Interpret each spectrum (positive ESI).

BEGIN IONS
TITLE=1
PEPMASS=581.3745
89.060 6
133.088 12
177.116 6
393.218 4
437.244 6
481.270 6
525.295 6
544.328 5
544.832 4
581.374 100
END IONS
Small ions: 89.060 C4H9O2+. Elutes at 366 s.

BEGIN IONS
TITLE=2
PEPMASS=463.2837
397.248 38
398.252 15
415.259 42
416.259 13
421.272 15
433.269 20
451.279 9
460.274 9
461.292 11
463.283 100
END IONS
Precursor loses C2H2O to 421.272. Elutes at 409 s.

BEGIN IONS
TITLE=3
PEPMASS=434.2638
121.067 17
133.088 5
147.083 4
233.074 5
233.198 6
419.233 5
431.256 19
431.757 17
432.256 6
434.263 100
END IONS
Not annotated. Elutes at 390 s.

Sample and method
Organism or sample type: Homo sapiens
MS platform: maXis
Preparation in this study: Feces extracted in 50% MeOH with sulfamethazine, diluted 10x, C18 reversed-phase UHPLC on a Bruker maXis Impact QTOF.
Clinical group: HIV infection with opioid and methamphetamine addiction
Method: C18 RP-UHPLC, Bruker maXis Impact
Treatment: with buffer
Extract: 50% methanol
Material: feces
Project: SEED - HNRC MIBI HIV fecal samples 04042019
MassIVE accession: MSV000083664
